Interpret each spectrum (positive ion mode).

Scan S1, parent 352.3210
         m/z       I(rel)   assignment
    352.3211           24  precursor
    335.2942          100 C22H39O2+ (NH3 lost)
    317.2838           20 C22H37O+ (H2O + NH3 lost)
    149.1326           12    C11H17+
    135.1167           13    C10H15+
    123.1167           19     C9H15+
    121.1011           17     C9H13+
    109.1012           37     C8H13+
    107.0855           14     C8H11+
     97.1012           17     C7H13+
     95.0855           63     C7H11+
     93.0699           12      C7H9+
     83.0856           27     C6H11+
     81.0700           55      C6H9+
Interpretation: A weak lead: FA 22:3, C22H38O2, [M+NH4]+. (p = 0.55). RT = 11.0 min

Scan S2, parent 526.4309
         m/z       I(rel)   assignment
    327.2016           23  C14H31O8+
    247.1320            6
    177.1122           18
    175.1125            6   C12H15O+
    133.0859           66
    121.1013            8     C9H13+
    117.0908           10   C6H13O2+
    109.1015            7     C8H13+
    107.0852            7     C8H11+
     95.0853            9     C7H11+
     89.0597          100
     85.1012           48     C6H13+
     83.0855            6     C6H11+
     81.0701            7      C6H9+
Interpretation: Likely formula C27H56O8 ([M+NH4]+, ion C27H60NO8+). Class: Organooxygen compounds. (p = 0.86). RT = 11.0 min.
Candidates for C27H56O8 [M+NH4]+, with the chance of each: CCCCCCCCCCCCCOCCOCCOCCOCCOCCOCCOCCO (23%); CC(C)CCCCCCCCCCOCCOCCOCCOCCOCCOCCOCCO (8%); not listed (69%)

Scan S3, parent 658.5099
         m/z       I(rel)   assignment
    352.3105            3
    322.0333            4
    271.2632            6  C17H35O2+
    177.1255            3
    177.1123           21   C8H17O4+
    135.0804            3
    133.0858           61   C6H13O3+
    117.0912            4   C6H13O2+
    111.1165            4
     98.8776            3
     97.0649            3
     89.0597          100    C4H9O2+
     87.0440           15    C4H7O2+
     85.1014           22     C6H13+
Interpretation: [M+NH4]+ of C33H68O11; a weak lead is C13-Alcohol-10-ethoxylate, CCCCCCCCCCCCCOCCOCCOCCOCCOCCOCCOCCOCCOCCOCCO or something close to it. Class: Organooxygen compounds. (p = 0.52). RT = 11.0 min.
Candidates for C33H68O11 [M+NH4]+, with the chance of each: C13-Alcohol-10-ethoxylate, CCCCCCCCCCCCCOCCOCCOCCOCCOCCOCCOCCOCCOCCOCCO (41%); CC(C)CCCCCCCCCCOCCOCCOCCOCCOCCOCCOCCOCCOCCOCCO (5%); not listed (54%)

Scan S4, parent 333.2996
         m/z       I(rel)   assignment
    318.0191            2
    301.2152            7
    193.1434            3
    151.0963           17   C6H15O4+
    141.1639            4
    133.0856            3
    117.0909           30   C6H13O2+
    109.1013            4
    107.0855            2
     99.1169           12     C7H15+
     89.0597           29
     85.1013          100     C6H13+
     83.0859            4     C6H11+
     81.0699            4
Interpretation: [M+H]+ of C19H40O4; a weak lead is 2-[2-(2-tridecoxyethoxy)ethoxy]ethanol, CCCCCCCCCCCCCOCCOCCOCCO or something close to it. (p = 0.51). RT = 11.1 min.
Candidates for C19H40O4 [M+H]+, with the chance of each: 1-[1-(1-decoxypropan-2-yloxy)propan-2-yloxy]propan-2-ol, CCCCCCCCCCOCC(C)OCC(C)OCC(C)O (26%); 2-[2-(2-tridecoxyethoxy)ethoxy]ethanol, CCCCCCCCCCCCCOCCOCCOCCO (11%); CC(CO)OCC(C)OCC(C)OC(C)(C)C(C)CC(C)(C)C (3%); not listed (60%)

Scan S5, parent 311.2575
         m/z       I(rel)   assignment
    279.2316          100 C18H31O2+ (CH4O lost)
    251.2365           25 C17H31O+ (C2H4O2 lost)
    183.1378           80  C11H19O2+
    169.1223           22  C10H17O2+
    141.1271           45    C9H17O+
    139.1118           21    C9H15O+
    135.1169           25    C10H15+
    123.1168           32     C9H15+
    121.1011           37     C9H13+
    109.1012           44     C8H13+
    107.0857           19     C8H11+
     95.0855           72     C7H11+
     93.0698           19      C7H9+
     81.0700           86      C6H9+
Interpretation: Probably FA 18:2;O methyl ester, C19H34O3, as [M+H]+. (p = 0.81). RT = 11.1 min

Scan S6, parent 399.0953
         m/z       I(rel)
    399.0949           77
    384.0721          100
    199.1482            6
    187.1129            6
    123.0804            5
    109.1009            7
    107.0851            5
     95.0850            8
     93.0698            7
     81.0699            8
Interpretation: Formula candidates: C22H24BrO2+, score 0.77; C17H20ClN2O7+, score 0.10. Assuming C22H24BrO2+: assigned ions: 199.1482 C15H19+, 123.0804 C8H11O+, 109.1009 C8H13+, 107.0851 C8H11+, 95.0850 C7H11+, 93.0698 C7H9+, 81.0699 C6H9+. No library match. RT = 11.1 min

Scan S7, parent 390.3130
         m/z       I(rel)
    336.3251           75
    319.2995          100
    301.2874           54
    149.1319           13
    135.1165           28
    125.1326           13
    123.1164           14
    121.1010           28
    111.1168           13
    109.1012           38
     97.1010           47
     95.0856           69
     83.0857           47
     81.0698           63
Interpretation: Fragments with one fitting formula: 135.1165 C10H15+, 125.1326 C9H17+, 123.1164 C9H15+, 121.1010 C9H13+, 111.1168 C8H15+, 109.1012 C8H13+, 97.1010 C7H13+, 95.0856 C7H11+, 83.0857 C6H11+, 81.0698 C6H9+. Formula: undetermined. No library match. RT = 11.1 min

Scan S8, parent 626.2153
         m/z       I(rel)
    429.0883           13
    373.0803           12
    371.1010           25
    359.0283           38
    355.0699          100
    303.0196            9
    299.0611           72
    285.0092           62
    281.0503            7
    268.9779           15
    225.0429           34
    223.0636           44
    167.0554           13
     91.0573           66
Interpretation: Reads as siloxane background ion. (p = 0.95). RT = 11.1 min

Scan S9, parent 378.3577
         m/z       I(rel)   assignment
    333.2991           27 C19H41O4+ (C2H7N lost)
    195.1222            6
    193.1434           31   C9H21O4+
    151.0967            5   C6H15O4+
    141.1638           18    C10H21+
    133.0860           18
    117.0909           52   C6H13O2+
     99.1168            8     C7H15+
     97.1011            6     C7H13+
     90.0632            8
     89.0596           49
     86.1048            4
     85.1013          100     C6H13+
     83.0856            5     C6H11+
Interpretation: Ion formula probably C21H48NO4+. Class: Organooxygen compounds. (p = 0.65). RT = 11.1 min.
Candidates for C21H44O4 [M+NH4]+, with the chance of each: 1-[2-[2-(2-propoxyethoxy)ethoxy]ethoxy]dodecane, CCCCCCCCCCCCOCCOCCOCCOCCC (17%); not listed (83%)

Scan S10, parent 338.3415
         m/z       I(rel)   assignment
    338.3415          100  precursor
    321.3149           41 C22H41O+ (NH3 lost)
    303.3041           36 C22H39+ (H2O + NH3 lost)
    149.1323           23    C11H17+
    135.1167           27    C10H15+
    121.1012           22     C9H13+
    111.1167           23     C8H15+
    111.0805           17    C7H11O+
    109.1012           21     C8H13+
    100.0757           16   C5H10NO+
     97.1012           50     C7H13+
     95.0854           39     C7H11+
     83.0856           51     C6H11+
     81.0699           28      C6H9+
Interpretation: Likely formula C22H43NO ([M+H]+, ion C22H44NO+). Class: Fatty Acyls. (p = 0.98). RT = 11.1 min

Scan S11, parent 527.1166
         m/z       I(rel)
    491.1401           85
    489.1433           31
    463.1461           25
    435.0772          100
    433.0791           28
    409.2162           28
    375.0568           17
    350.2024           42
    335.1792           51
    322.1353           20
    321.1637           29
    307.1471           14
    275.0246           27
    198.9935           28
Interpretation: Losses from the precursor: HCl to 491.1401. Formula: undetermined. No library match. RT = 11.2 min

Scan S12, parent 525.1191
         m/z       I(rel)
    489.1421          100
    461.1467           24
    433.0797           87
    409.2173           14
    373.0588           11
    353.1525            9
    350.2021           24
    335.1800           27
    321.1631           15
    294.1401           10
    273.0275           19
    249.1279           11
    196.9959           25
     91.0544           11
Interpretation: Losses from the precursor: HCl to 489.1421. Fragments with one fitting formula: 91.0544 C7H7+. Formula: undetermined. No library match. RT = 11.2 min

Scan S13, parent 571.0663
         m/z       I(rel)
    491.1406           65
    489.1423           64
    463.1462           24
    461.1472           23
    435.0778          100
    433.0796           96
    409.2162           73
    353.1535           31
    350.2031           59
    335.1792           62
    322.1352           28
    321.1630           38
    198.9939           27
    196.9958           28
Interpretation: Formula: undetermined. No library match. RT = 11.2 min

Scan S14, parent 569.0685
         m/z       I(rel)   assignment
    569.0700           10  precursor
    489.1422           60 C29H30BrO2+ (HBr lost)
    461.1474           24 C28H30BrO+
    433.0797          100 C25H22BrO2+
    409.2161           35
    373.0591            9  C23H18Br+
    354.1628            8
    353.1526            9
    350.2029           26
    335.1788           28
    322.1353           10
    321.1641           20
    273.0273           21  C15H14Br+
    196.9961           22   C9H10Br+
Interpretation: Likely formula C29H30Br2O2 ([M+H]+, ion C29H31Br2O2+). A better scan would help confirm this. (p = 0.70). RT = 11.2 min

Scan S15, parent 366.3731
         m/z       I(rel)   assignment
    366.3737          100  precursor
    349.3467           63 C24H45O+ (NH3 lost)
    331.3362           24 C24H43+ (H2O + NH3 lost)
    135.1168           24    C10H15+
    125.0963            8    C8H13O+
    123.1171           11     C9H15+
    121.1012           13     C9H13+
    111.1172           12     C8H15+
    109.1008           23     C8H13+
    100.0757           10   C5H10NO+
     97.1012           42     C7H13+
     95.0855           33     C7H11+
     83.0856           34     C6H11+
     81.0701           26      C6H9+
Interpretation: Likely formula C24H47NO ([M+H]+, ion C24H48NO+). (p = 0.90). RT = 11.2 min

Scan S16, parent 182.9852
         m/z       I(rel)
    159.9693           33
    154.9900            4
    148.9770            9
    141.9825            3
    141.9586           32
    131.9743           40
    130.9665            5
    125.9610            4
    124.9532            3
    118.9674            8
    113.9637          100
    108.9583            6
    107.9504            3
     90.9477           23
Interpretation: Probably not a sample metabolite as such: iron adduct ion, FeC5H7N2O2+. (p = 0.91). RT = 11.3 min

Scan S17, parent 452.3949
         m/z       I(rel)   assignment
    450.4499            4
    435.3677           15 C24H51O6+ (NH3 lost)
    239.1491           76  C10H23O6+
    199.2071            4
    177.1122            6
    151.0961            5   C6H15O4+
    149.0234           14
    141.1634            8    C10H21+
    133.0859           84
    117.0909           23   C6H13O2+
    111.0804            7    C7H11O+
     99.1167            4     C7H15+
     89.0598          100
     85.1013           72     C6H13+
Interpretation: [M+NH4]+ of C24H50O6; a weak lead is CCCCCCCCCCCCCCOCCOCCOCCOCCOCCO or something close to it. (p = 0.68). RT = 11.3 min.
Candidates for C24H50O6 [M+NH4]+, with the chance of each: CCCCCCCCCCCCCCOCCOCCOCCOCCOCCO (68%); not listed (32%)

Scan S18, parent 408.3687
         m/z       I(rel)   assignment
    391.3424           17 C22H47O5+ (NH3 lost)
    257.2477            5
    251.1855            5  C12H27O5+
    195.1227           24   C8H19O5+
    175.1328            6   C9H19O3+
    141.1633            9    C10H21+
    133.0860           11
    117.0910           38   C6H13O2+
    101.0963            4
     99.1167           11     C7H15+
     97.1012            6     C7H13+
     89.0597           20
     85.1013          100     C6H13+
     83.0857            7     C6H11+
Interpretation: [M+NH4]+ of C22H46O5; a weak lead is 2-[2-[2-(2-tetradecoxyethoxy)ethoxy]ethoxy]ethanol, CCCCCCCCCCCCCCOCCOCCOCCOCCO or something close to it. (p = 0.51). RT = 11.3 min.
Candidates for C22H46O5 [M+NH4]+, with the chance of each: CCCCCCCCCCOCC(C)OCC(C)OCC(C)OCC(C)O (25%); 2-[2-[2-(2-tetradecoxyethoxy)ethoxy]ethoxy]ethanol, CCCCCCCCCCCCCCOCCOCCOCCOCCO (14%); 1-[2-[2-[2-(2-butoxyethoxy)ethoxy]ethoxy]ethoxy]decane, CCCCCCCCCCOCCOCCOCCOCCOCCCC (10%); not listed (51%)

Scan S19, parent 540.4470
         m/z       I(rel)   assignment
    523.4192           12 C28H59O8+ (NH3 lost)
    329.3057            4
    327.2009            8  C14H31O8+
    285.2793            6  C18H37O2+
    283.1752            3
    177.1123           18
    133.0859           54
    117.0907            4   C6H13O2+
    111.1170            4     C8H15+
     97.1010            6     C7H13+
     89.0598          100
     87.0442            3
     85.1013           18     C6H13+
     83.0857            3
Interpretation: [M+NH4]+ of C28H58O8; a weak lead is CCCCCCCCCCCCCCOCCOCCOCCOCCOCCOCCOCCO or something close to it. Class: Organooxygen compounds. (p = 0.53). RT = 11.3 min.
Candidates for C28H58O8 [M+NH4]+, with the chance of each: CCCCCCCCCCCCCCOCCOCCOCCOCCOCCOCCOCCO (53%); not listed (47%)

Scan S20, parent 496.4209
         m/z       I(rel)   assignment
    479.3943           16 C26H55O7+ (NH3 lost)
    447.3470            2
    285.2784            6
    283.1751           13  C12H27O7+
    239.1480            2
    177.1121           16
    133.0859           53
    111.1170            3
    107.0704            3
     97.1013            4
     89.0597          100
     87.0440            3
     85.1013           15     C6H13+
     83.0856            3
Interpretation: [M+NH4]+ of C26H54O7; a weak lead is 3,6,9,12,15,18-Hexaoxadotriacontan-1-ol, CCCCCCCCCCCCCCOCCOCCOCCOCCOCCOCCO or something close to it. (p = 0.59). RT = 11.3 min.
Candidates for C26H54O7 [M+NH4]+, with the chance of each: 3,6,9,12,15,18-Hexaoxadotriacontan-1-ol, CCCCCCCCCCCCCCOCCOCCOCCOCCOCCOCCO (59%); not listed (41%)

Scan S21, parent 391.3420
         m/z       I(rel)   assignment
    391.3406            5  precursor
    195.1228           23   C8H19O5+
    177.1266            3
    177.1121            9
    156.1385            7
    151.0965            7   C6H15O4+
    149.0236            5
    133.0858           44
    121.1010            2
    107.0704            7   C4H11O3+
     91.9109            2
     89.0597          100
     85.1012           19     C6H13+
     83.0858            3
Interpretation: [M+H]+ of C22H46O5; probably 2-[2-[2-(2-tetradecoxyethoxy)ethoxy]ethoxy]ethanol, CCCCCCCCCCCCCCOCCOCCOCCOCCO or a near isomer. Class: Organooxygen compounds. (p = 0.71). RT = 11.3 min.
Candidates for C22H46O5 [M+H]+, with the chance of each: 2-[2-[2-(2-tetradecoxyethoxy)ethoxy]ethoxy]ethanol, CCCCCCCCCCCCCCOCCOCCOCCOCCO (71%); not listed (29%)

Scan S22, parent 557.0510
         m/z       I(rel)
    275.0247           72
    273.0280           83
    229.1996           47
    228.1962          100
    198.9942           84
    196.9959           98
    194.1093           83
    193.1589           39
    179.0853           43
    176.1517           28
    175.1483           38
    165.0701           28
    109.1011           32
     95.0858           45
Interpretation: Fragments with one fitting formula: 165.0701 C13H9+, 109.1011 C8H13+, 95.0858 C7H11+. Formula: undetermined. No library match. RT = 11.3 min

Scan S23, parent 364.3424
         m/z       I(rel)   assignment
    347.3160           20 C20H43O4+ (NH3 lost)
    285.2784            1
    151.0965           71   C6H15O4+
    133.0859           28
    111.1167            2
    107.0704            7   C4H11O3+
     97.1012            2
     89.0598          100
     85.1013           16     C6H13+
     83.0857            2
Interpretation: [M+NH4]+ of C20H42O4; a weak lead is 2-[2-(2-tetradecoxyethoxy)ethoxy]ethanol, CCCCCCCCCCCCCCOCCOCCOCCO or something close to it. Class: Organooxygen compounds. (p = 0.61). RT = 11.4 min.
Candidates for C20H42O4 [M+NH4]+, with the chance of each: 2-[2-(2-tetradecoxyethoxy)ethoxy]ethanol, CCCCCCCCCCCCCCOCCOCCOCCO (61%); not listed (39%)

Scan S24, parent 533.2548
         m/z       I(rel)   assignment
    533.2544          100  precursor
    518.2348            2
    515.2434           76 C33H31N4O2+ (H2O lost)
    505.2624            5
    501.2332            1
    500.2198           11 C32H28N4O2+•
    487.2468            2
    485.1992            1
    471.2511            2
    452.9705            1
Interpretation: Likely formula C33H32N4O3 ([M+H]+, ion C33H33N4O3+). Class: Tetrapyrroles and derivatives. (p = 0.81). RT = 11.4 min

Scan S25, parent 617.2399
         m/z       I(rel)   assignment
    617.2395          100  precursor
    558.2244            8 C34H30N4O4+•
    543.2034           43 C33H27N4O4+ (C3H6O2 lost)
    529.1849           16
    525.1857            3
    525.1010            2
    499.2141           16
    498.2039           36
    480.2292            2
    471.2205            4
    470.6729            2
    309.3529            2
    297.0616            2 C14H9N4O4+
    197.9906            2
Interpretation: Ion formula probably C36H33N4O6+. (p = 0.68). RT = 11.4 min.
Candidates for C36H32N4O6 [M+H]+, with the chance of each: C=CC1=C(C)C2=NC1=CC1=NC(=CC3=NC4=C(C5=NC(=C2)C(C)=C5C=CC(=O)OC)C(O)(C(=O)OC)C(=O)C4=C3C)C(CC)=C1C (in silico) (7%); C=CC1=C(C)c2cc3[nH]c(cc4nc(c5c6[nH]c(cc1n2)c(CC)c6C(=O)C5(O)C(=O)OC)C(C=CC(=O)O)=C4C)c(C)c3C=C (in silico) (3%); not listed (90%)

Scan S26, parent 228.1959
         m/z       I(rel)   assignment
    193.1587           36 C13H21O+ (H2O + NH3 lost)
    175.1484           87 C13H19+ (2 H2O + NH3 lost)
    163.9649          100
    134.9620           36
    133.1013           29 C10H13+ (C3H13NO2 lost)
    118.9672           28
    117.9597           37
    116.9516           68
    109.1012           69     C8H13+
    101.1155           38
    100.1120           54    C6H14N+
     95.0856           96     C7H11+
     83.0855           39     C6H11+
     81.0699           45      C6H9+
Interpretation: The ion is C13H26NO2+. (p = 0.99). RT = 11.4 min

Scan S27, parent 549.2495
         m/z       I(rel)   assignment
    549.2501          100  precursor
    531.2352            6
    521.2549            4 C32H33N4O3+ (CO lost)
    505.2576           25
    503.2436           19 C32H31N4O2+ (CH2O2 lost)
    477.2636           38 C31H33N4O+ (C2O3 lost)
    448.2285            8
    281.7099            5
Interpretation: [M+H]+ of C33H32N4O4; a weak lead is C=Cc1c(C)c2cc3nc4c5c6nc(cc7[nH]c(cc1[nH]2)c(C)c7CC)C(C)=C6C(=O)OC5(O)C(=O)CCC4C3C or something close to it. Class: Tetrapyrroles and derivatives. (p = 0.51). RT = 11.4 min.
Candidates for C33H32N4O4 [M+H]+, with the chance of each: C=Cc1c(C)c2cc3nc4c5c6nc(cc7[nH]c(cc1[nH]2)c(C)c7CC)C(C)=C6C(=O)OC5(O)C(=O)CCC4C3C (35%); C=CC1=C(C)c2cc3[nH]c(c4c5[nH]c(cc6nc(cc1n2)C(C)=C6CC)c(C)c5C(=O)OC4=O)C(CCC=O)C3C (in silico) (4%); not listed (61%)

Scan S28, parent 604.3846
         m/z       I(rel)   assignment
    572.4200            3
    475.2373            2
    427.3053           14  C24H43O6+
    263.1639           66 C16H23O3+ (piece *CCOC(=O)CCc1cc(C)c(O)c(C(C)(C)C)c1)
    219.1383            9 C14H19O2+ (piece *C(=O)CCc1cc(C)c(O)c(C(C)(C)C)c1)
    207.1016           61  C12H15O3+
    177.1274          100 C12H17O+ (piece *Cc1cc(C)c(O)c(C(C)(C)C)c1)
    163.0754           13  C10H11O2+
    129.0546            3
    121.0648           20     C8H9O+
    115.0755            3
    111.0440            8    C6H7O2+
     95.0855            2
     87.0441           35    C4H7O2+
Interpretation: Likely Cc1cc(CCC(=O)OCCOCCOCCOC(=O)CCc2cc(C)c(O)c(C(C)(C)C)c2)cc(C(C)(C)C)c1O (C34H50O8, [M+NH4]+). Class: Benzene and substituted derivatives. (p = 0.84). RT = 11.4 min.
Candidates for C34H50O8 [M+NH4]+, with the chance of each: Cc1cc(CCC(=O)OCCOCCOCCOC(=O)CCc2cc(C)c(O)c(C(C)(C)C)c2)cc(C(C)(C)C)c1O (84%); not listed (16%)

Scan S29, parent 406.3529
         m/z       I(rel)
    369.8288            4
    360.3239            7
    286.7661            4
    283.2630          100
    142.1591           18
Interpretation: The ion is C22H48NO5+. Some main peaks are unassigned, so the spectrum may be mixed. RT = 11.5 min

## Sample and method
Source given for the study: environmental samples
Acquired on: Q Exactive
Material: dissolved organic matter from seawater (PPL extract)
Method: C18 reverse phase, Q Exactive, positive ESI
Extract: solid phase extraction (PPL), methanol
Dataset: Lab ETNP 2017 and 2018
Repository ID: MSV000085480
